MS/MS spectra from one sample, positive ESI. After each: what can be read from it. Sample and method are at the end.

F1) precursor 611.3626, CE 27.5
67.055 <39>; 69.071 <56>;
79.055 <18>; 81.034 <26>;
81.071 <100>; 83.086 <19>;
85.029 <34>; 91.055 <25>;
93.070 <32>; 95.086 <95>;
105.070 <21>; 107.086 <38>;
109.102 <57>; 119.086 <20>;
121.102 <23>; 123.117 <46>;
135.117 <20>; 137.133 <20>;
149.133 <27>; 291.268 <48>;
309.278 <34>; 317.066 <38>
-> Ion formula probably C29H55O13+.
Fragment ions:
- 67.055: C5H7+
- 69.071: C5H9+
- 79.055: C6H7+
- 81.034: C5H5O+
- 81.071: C6H9+
- 83.086: C6H11+
- 85.029: C4H5O2+
- 91.055: C7H7+
- 93.070: C7H9+
- 95.086: C7H11+
- 105.070: C8H9+
- 107.086: C8H11+
- 109.102: C8H13+
- 119.086: C9H11+
- 121.102: C9H13+
- 123.117: C9H15+
- 135.117: C10H15+
- 137.133: C10H17+
- 149.133: C11H17+
- 291.268: C20H35O+

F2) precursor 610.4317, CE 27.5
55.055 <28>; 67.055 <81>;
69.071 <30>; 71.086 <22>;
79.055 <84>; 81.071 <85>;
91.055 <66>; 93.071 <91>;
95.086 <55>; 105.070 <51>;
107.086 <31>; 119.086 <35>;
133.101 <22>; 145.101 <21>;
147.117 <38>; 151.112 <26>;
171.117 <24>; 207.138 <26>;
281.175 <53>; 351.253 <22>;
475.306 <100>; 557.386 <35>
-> Likely formula C34H56O8 ([M+NH4]+, ion C34H60NO8+).
Fragment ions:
- 55.055: C4H7+
- 67.055: C5H7+
- 69.071: C5H9+
- 71.086: C5H11+
- 79.055: C6H7+
- 81.071: C6H9+
- 91.055: C7H7+
- 93.071: C7H9+
- 95.086: C7H11+
- 105.070: C8H9+
- 107.086: C8H11+
- 119.086: C9H11+
- 133.101: C10H13+
- 145.101: C11H13+
- 147.117: C11H15+
- 151.112: C10H15O+
- 171.117: C13H15+
- 207.138: C13H19O2+
- 281.175: C16H25O4+
- 351.253: C21H35O4+
- 557.386: C34H53O6+ (2 H2O + NH3 lost)

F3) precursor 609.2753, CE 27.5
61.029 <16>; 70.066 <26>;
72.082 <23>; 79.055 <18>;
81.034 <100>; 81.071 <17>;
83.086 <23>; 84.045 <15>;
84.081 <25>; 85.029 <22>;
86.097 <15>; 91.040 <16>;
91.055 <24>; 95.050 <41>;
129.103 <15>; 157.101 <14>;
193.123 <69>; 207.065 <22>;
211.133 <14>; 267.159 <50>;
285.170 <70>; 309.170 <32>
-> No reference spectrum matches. Formula: undetermined. Losses from the precursor: C12H20O10 to 285.170. Small ions: 157.101 C12H13+, 129.103 C6H13N2O+, 95.050 C6H7O+, 91.055 C7H7+, 91.040 C3H7O3+, 86.097 C5H12N+, 85.029 C4H5O2+, 84.081 C5H10N+, 83.086 C6H11+, 81.071 C6H9+, 81.034 C5H5O+, 79.055 C6H7+.

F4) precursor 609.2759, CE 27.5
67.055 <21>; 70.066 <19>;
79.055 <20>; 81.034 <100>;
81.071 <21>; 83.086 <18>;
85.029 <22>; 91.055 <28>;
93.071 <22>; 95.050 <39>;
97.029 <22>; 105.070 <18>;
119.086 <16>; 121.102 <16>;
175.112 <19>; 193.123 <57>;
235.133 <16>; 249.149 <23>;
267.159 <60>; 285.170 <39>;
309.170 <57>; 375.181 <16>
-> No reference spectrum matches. Formula: undetermined. Losses from the precursor: C12H20O10 to 285.170. Small ions: 121.102 C9H13+, 119.086 C9H11+, 105.070 C8H9+, 97.029 C5H5O2+, 95.050 C6H7O+, 93.071 C7H9+, 91.055 C7H7+, 85.029 C4H5O2+, 83.086 C6H11+, 81.071 C6H9+, 81.034 C5H5O+.

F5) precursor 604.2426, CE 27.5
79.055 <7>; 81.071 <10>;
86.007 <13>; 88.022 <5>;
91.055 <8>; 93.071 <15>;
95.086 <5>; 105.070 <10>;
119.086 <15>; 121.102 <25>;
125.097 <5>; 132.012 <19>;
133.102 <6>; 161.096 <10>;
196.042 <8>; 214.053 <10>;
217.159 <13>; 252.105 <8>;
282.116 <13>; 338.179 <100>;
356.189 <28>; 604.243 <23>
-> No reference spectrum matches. Ranked ion formulas (unconfirmed): C27H42NO12S+ (93% of fragment height). Under C27H42NO12S+: fragments: 356.189 C18H30NO4S+, 338.179 C18H28NO3S+, 282.116 C14H20NO3S+, 252.105 C13H18NO2S+, 217.159 C15H21O+, 214.053 C9H12NO3S+, 196.042 C9H10NO2S+, 161.096 C11H13O+, 133.102 C10H13+, 125.097 C8H13O+, 121.102 C9H13+, 119.086 C9H11+, 105.070 C8H9+, 95.086 C7H11+, 93.071 C7H9+, 91.055 C7H7+, 81.071 C6H9+, 79.055 C6H7+.

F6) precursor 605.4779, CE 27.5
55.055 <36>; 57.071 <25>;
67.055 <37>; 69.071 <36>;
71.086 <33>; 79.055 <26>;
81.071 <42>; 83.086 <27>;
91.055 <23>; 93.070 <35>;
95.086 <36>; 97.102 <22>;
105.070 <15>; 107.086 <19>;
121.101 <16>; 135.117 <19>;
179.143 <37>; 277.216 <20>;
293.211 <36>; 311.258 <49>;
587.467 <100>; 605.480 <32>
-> Ion formula probably C37H65O6+.
Fragment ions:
- 55.055: C4H7+
- 57.071: C4H9+
- 67.055: C5H7+
- 69.071: C5H9+
- 71.086: C5H11+
- 79.055: C6H7+
- 81.071: C6H9+
- 83.086: C6H11+
- 91.055: C7H7+
- 93.070: C7H9+
- 95.086: C7H11+
- 97.102: C7H13+
- 105.070: C8H9+
- 107.086: C8H11+
- 121.101: C9H13+
- 135.117: C10H15+
- 179.143: C12H19O+
- 277.216: C18H29O2+
- 311.258: C19H35O3+
- 587.467: C37H63O5+ (H2O lost)
- 605.480: C37H65O6+ (precursor)

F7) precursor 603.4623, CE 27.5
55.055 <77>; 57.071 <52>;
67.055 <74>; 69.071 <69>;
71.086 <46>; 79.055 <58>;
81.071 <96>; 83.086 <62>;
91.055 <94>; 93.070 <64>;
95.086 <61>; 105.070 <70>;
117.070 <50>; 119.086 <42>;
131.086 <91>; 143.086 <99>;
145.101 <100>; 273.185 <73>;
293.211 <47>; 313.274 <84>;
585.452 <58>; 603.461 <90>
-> Likely formula C37H66O8 ([M+H-2H2O]+, ion C37H63O6+).
Fragment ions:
- 55.055: C4H7+
- 57.071: C4H9+
- 67.055: C5H7+
- 69.071: C5H9+
- 71.086: C5H11+
- 79.055: C6H7+
- 81.071: C6H9+
- 83.086: C6H11+
- 91.055: C7H7+
- 93.070: C7H9+
- 95.086: C7H11+
- 105.070: C8H9+
- 117.070: C9H9+
- 119.086: C9H11+
- 131.086: C10H11+
- 143.086: C11H11+
- 145.101: C11H13+
- 273.185: C18H25O2+
- 293.211: C18H29O3+
- 313.274: C19H37O3+
- 585.452: C37H61O5+ (H2O lost)
- 603.461: C37H63O6+ (precursor)

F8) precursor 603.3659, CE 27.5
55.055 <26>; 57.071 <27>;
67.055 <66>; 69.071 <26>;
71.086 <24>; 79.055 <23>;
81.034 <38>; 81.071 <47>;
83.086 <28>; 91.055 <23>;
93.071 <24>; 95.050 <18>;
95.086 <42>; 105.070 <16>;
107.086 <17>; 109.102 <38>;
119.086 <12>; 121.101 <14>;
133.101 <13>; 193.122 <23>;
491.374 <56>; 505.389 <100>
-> Tentatively the lipid PA 28:3;O (C31H55O9P, [M+H]+).
Fragment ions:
- 55.055: C4H7+
- 57.071: C4H9+
- 67.055: C5H7+
- 69.071: C5H9+
- 71.086: C5H11+
- 79.055: C6H7+
- 81.034: C5H5O+
- 81.071: C6H9+
- 83.086: C6H11+
- 91.055: C7H7+
- 93.071: C7H9+
- 95.050: C6H7O+
- 95.086: C7H11+
- 105.070: C8H9+
- 107.086: C8H11+
- 109.102: C8H13+
- 119.086: C9H11+
- 121.101: C9H13+
- 133.101: C10H13+
- 193.122: C12H17O2+
- 491.374: C30H51O5+ (CH5O4P lost)
- 505.389: C31H53O5+ (H3PO4 lost)

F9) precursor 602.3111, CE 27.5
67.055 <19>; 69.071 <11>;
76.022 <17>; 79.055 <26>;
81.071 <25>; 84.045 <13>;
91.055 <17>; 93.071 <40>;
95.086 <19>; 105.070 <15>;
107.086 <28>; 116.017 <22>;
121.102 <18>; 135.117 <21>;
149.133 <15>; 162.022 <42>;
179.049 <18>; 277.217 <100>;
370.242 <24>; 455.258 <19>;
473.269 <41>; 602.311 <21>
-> Likely formula C28H47N3O9S ([M+H]+, ion C28H48N3O9S+).
Fragment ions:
- 67.055: C5H7+
- 69.071: C5H9+
- 76.022: C2H6NS+
- 79.055: C6H7+
- 81.071: C6H9+
- 84.045: C4H6NO+
- 91.055: C7H7+
- 93.071: C7H9+
- 95.086: C7H11+
- 105.070: C8H9+
- 107.086: C8H11+
- 116.017: C4H6NOS+
- 121.102: C9H13+
- 135.117: C10H15+
- 149.133: C11H17+
- 162.022: C5H8NO3S+
- 277.217: C18H29O2+
- 370.242: C20H36NO3S+
- 455.258: C23H39N2O5S+ (C5H9NO4 lost)
- 473.269: C23H41N2O6S+ (C5H7NO3 lost)
- 602.311: C28H48N3O9S+ (precursor)

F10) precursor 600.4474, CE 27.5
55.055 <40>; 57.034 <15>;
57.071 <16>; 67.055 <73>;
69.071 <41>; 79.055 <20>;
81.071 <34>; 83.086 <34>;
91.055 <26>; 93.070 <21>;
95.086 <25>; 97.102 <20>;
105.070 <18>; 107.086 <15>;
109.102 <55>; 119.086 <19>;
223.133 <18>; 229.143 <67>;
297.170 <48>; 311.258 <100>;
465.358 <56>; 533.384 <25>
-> Ion formula probably C33H62NO8+.
Fragment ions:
- 55.055: C4H7+
- 57.034: C3H5O+
- 57.071: C4H9+
- 67.055: C5H7+
- 69.071: C5H9+
- 79.055: C6H7+
- 81.071: C6H9+
- 83.086: C6H11+
- 91.055: C7H7+
- 93.070: C7H9+
- 95.086: C7H11+
- 97.102: C7H13+
- 105.070: C8H9+
- 107.086: C8H11+
- 109.102: C8H13+
- 119.086: C9H11+
- 223.133: C13H19O3+
- 229.143: C12H21O4+
- 297.170: C16H25O5+
- 311.258: C19H35O3+
- 465.358: C28H49O5+ (C5H13NO3 lost)
- 533.384: C32H53O6+ (CH9NO2 lost)

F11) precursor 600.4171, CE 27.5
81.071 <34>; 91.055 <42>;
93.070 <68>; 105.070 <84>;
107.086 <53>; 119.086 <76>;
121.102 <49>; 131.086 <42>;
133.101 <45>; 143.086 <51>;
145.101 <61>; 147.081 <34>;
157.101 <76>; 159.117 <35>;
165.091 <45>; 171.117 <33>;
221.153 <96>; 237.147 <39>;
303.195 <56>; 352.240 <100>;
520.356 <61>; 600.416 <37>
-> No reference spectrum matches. Ranked ion formulas (unconfirmed): C36H59NO4P+ (96% of fragment height). Small ions: 171.117 C13H15+, 159.117 C12H15+, 157.101 C12H13+, 145.101 C11H13+, 143.086 C11H11+, 133.101 C10H13+, 131.086 C10H11+, 121.102 C9H13+, 119.086 C9H11+, 107.086 C8H11+, 105.070 C8H9+, 93.070 C7H9+, 91.055 C7H7+, 81.071 C6H9+.

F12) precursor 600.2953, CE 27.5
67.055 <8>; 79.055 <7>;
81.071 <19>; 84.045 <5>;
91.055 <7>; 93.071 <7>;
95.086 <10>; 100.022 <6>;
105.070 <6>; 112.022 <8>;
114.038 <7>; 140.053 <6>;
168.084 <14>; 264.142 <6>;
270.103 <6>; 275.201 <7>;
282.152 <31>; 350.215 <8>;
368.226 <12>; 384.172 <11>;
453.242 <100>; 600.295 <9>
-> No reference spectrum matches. Ranked ion formulas (unconfirmed): C28H46N3O9S+ (96% of fragment height). Small ions: 105.070 C8H9+, 95.086 C7H11+, 93.071 C7H9+, 91.055 C7H7+, 84.045 C4H6NO+, 81.071 C6H9+, 79.055 C6H7+.

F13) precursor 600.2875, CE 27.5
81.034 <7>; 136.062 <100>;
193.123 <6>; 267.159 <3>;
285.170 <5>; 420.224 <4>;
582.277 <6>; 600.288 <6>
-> Ion formula probably C26H42N5O11+.
Fragment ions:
- 81.034: C5H5O+
- 136.062: C5H6N5+
- 193.123: C12H17O2+
- 285.170: C15H25O5+
- 582.277: C26H40N5O10+ (H2O lost)
- 600.288: C26H42N5O11+ (precursor)

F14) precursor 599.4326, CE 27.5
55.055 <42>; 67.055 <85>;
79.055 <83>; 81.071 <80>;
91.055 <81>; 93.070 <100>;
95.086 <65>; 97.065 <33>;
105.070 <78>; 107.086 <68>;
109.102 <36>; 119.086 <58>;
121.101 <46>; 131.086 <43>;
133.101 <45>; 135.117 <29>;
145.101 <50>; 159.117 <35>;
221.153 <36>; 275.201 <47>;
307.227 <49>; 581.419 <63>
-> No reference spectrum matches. Formula: undetermined. Small ions: 159.117 C12H15+, 145.101 C11H13+, 135.117 C10H15+, 133.101 C10H13+, 131.086 C10H11+, 121.101 C9H13+, 119.086 C9H11+, 109.102 C8H13+, 107.086 C8H11+, 105.070 C8H9+, 97.065 C6H9O+, 95.086 C7H11+, 93.070 C7H9+, 91.055 C7H7+, 81.071 C6H9+, 79.055 C6H7+.

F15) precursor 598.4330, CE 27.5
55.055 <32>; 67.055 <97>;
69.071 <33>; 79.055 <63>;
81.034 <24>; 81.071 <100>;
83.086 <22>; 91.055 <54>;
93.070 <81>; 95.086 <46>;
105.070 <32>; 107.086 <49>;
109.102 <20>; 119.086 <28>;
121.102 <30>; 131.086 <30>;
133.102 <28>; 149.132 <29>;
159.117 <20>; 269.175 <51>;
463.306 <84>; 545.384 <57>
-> Likely formula C33H56O8 ([M+NH4]+, ion C33H60NO8+).
Fragment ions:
- 55.055: C4H7+
- 67.055: C5H7+
- 69.071: C5H9+
- 79.055: C6H7+
- 81.034: C5H5O+
- 81.071: C6H9+
- 83.086: C6H11+
- 91.055: C7H7+
- 93.070: C7H9+
- 95.086: C7H11+
- 105.070: C8H9+
- 107.086: C8H11+
- 109.102: C8H13+
- 119.086: C9H11+
- 121.102: C9H13+
- 131.086: C10H11+
- 133.102: C10H13+
- 149.132: C11H17+
- 159.117: C12H15+
- 269.175: C15H25O4+
- 545.384: C33H53O6+ (2 H2O + NH3 lost)

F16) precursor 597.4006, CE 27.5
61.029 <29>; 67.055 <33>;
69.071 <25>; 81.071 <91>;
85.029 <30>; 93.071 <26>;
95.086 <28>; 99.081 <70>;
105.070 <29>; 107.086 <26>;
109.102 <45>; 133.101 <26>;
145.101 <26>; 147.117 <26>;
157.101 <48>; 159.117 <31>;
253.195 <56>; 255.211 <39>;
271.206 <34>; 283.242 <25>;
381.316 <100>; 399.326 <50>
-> Likely formula C33H56O9 ([M+H]+, ion C33H57O9+).
Fragment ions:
- 61.029: C2H5O2+
- 67.055: C5H7+
- 69.071: C5H9+
- 81.071: C6H9+
- 85.029: C4H5O2+
- 93.071: C7H9+
- 95.086: C7H11+
- 99.081: C6H11O+
- 105.070: C8H9+
- 107.086: C8H11+
- 109.102: C8H13+
- 133.101: C10H13+
- 145.101: C11H13+
- 147.117: C11H15+
- 157.101: C12H13+
- 159.117: C12H15+
- 253.195: C19H25+
- 255.211: C19H27+
- 271.206: C19H27O+
- 283.242: C21H31+
- 399.326: C27H43O2+ (C6H14O7 lost)

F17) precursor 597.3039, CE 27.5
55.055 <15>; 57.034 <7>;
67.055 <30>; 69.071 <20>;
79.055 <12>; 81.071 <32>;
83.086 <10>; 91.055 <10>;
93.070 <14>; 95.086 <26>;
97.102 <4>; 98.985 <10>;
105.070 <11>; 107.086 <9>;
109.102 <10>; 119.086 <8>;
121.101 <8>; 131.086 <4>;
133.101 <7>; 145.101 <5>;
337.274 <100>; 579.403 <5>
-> Tentatively the lipid LPI 18:2 (C27H49O12P, [M+H]+).
Fragment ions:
- 55.055: C4H7+
- 57.034: C3H5O+
- 67.055: C5H7+
- 69.071: C5H9+
- 79.055: C6H7+
- 81.071: C6H9+
- 83.086: C6H11+
- 91.055: C7H7+
- 93.070: C7H9+
- 95.086: C7H11+
- 97.102: C7H13+
- 98.985: H4O4P+
- 105.070: C8H9+
- 107.086: C8H11+
- 109.102: C8H13+
- 119.086: C9H11+
- 121.101: C9H13+
- 131.086: C10H11+
- 133.101: C10H13+
- 145.101: C11H13+
- 337.274: C21H37O3+

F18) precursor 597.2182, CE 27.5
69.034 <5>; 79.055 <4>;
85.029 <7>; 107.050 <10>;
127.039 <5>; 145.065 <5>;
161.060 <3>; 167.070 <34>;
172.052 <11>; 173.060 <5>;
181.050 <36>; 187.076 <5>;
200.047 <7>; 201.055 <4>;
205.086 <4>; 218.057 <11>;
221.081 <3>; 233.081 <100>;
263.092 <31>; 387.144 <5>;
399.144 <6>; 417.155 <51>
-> Tentatively COc1cc(C(=O)C2COC(c3cc(OC)c(OC4OC(CO)C(O)C(O)C4O)c(OC)c3)C2CO)cc(OC)c1O or a related isomer (C28H36O14, [M+H]+).
Fragment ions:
- 69.034: C4H5O+
- 79.055: C6H7+
- 85.029: C4H5O2+
- 107.050: C7H7O+
- 127.039: C6H7O3+
- 145.065: C10H9O+
- 167.070: C9H11O3+
- 172.052: C11H8O2+•
- 173.060: C11H9O2+
- 181.050: C9H9O4+
- 187.076: C12H11O2+
- 218.057: C12H10O4+•
- 233.081: C13H13O4+
- 263.092: C14H15O5+
- 387.144: C21H23O7+
- 399.144: C22H23O7+ (C6H14O7 lost)
- 417.155: C22H25O8+ (C6H12O6 lost)

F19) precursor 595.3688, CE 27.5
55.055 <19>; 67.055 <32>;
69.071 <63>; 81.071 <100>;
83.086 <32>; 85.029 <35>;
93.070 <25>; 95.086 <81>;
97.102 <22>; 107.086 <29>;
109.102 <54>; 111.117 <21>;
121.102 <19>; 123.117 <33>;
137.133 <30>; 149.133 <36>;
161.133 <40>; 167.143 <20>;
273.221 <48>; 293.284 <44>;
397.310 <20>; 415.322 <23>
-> Likely formula C29H54O12 ([M+H]+, ion C29H55O12+).
Fragment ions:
- 55.055: C4H7+
- 67.055: C5H7+
- 69.071: C5H9+
- 81.071: C6H9+
- 83.086: C6H11+
- 85.029: C4H5O2+
- 93.070: C7H9+
- 95.086: C7H11+
- 97.102: C7H13+
- 107.086: C8H11+
- 109.102: C8H13+
- 111.117: C8H15+
- 121.102: C9H13+
- 123.117: C9H15+
- 137.133: C10H17+
- 149.133: C11H17+
- 161.133: C12H17+
- 167.143: C11H19O+
- 273.221: C19H29O+
- 293.284: C20H37O+
- 415.322: C27H43O3+ (C2H12O9 lost)

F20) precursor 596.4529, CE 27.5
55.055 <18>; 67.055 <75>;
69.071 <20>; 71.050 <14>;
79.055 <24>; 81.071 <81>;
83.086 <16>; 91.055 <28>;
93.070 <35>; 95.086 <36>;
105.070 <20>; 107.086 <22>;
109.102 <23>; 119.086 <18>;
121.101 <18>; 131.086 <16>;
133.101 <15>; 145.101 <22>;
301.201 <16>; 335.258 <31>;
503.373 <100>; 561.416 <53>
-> Likely formula C34H58O7 ([M+NH4]+, ion C34H62NO7+).
Fragment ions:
- 55.055: C4H7+
- 67.055: C5H7+
- 69.071: C5H9+
- 71.050: C4H7O+
- 79.055: C6H7+
- 81.071: C6H9+
- 83.086: C6H11+
- 91.055: C7H7+
- 93.070: C7H9+
- 95.086: C7H11+
- 105.070: C8H9+
- 107.086: C8H11+
- 109.102: C8H13+
- 119.086: C9H11+
- 121.101: C9H13+
- 131.086: C10H11+
- 133.101: C10H13+
- 145.101: C11H13+
- 301.201: C16H29O5+
- 335.258: C21H35O3+
- 503.373: C31H51O5+ (C3H11NO2 lost)
- 561.416: C34H57O6+ (H2O + NH3 lost)

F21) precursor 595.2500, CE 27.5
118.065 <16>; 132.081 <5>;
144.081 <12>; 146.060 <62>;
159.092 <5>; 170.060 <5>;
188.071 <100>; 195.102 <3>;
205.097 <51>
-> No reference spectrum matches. Ranked ion formulas (unconfirmed): C28H39N2O12+ (96% of fragment height). Small ions: 159.092 C10H11N2+, 144.081 C10H10N+, 118.065 C8H8N+.

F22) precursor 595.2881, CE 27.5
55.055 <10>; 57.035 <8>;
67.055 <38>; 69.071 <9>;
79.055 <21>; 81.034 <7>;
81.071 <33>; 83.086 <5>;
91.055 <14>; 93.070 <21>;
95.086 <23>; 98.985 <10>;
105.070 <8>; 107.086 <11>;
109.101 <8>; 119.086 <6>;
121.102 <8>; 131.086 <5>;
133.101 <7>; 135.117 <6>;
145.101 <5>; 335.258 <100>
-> Tentatively the lipid LPI 18:3 (C27H47O12P, [M+H]+).
Fragment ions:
- 55.055: C4H7+
- 57.035: C3H5O+
- 67.055: C5H7+
- 69.071: C5H9+
- 79.055: C6H7+
- 81.034: C5H5O+
- 81.071: C6H9+
- 83.086: C6H11+
- 91.055: C7H7+
- 93.070: C7H9+
- 95.086: C7H11+
- 98.985: H4O4P+
- 105.070: C8H9+
- 107.086: C8H11+
- 109.101: C8H13+
- 119.086: C9H11+
- 121.102: C9H13+
- 131.086: C10H11+
- 133.101: C10H13+
- 135.117: C10H15+
- 145.101: C11H13+
- 335.258: C21H35O3+

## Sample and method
Species named by the depositors: Solanum nigrum
Instrument: Q Exactive
Data set: Reference metabolome of Solanum nigrum, several tissues, redundant spectra removed
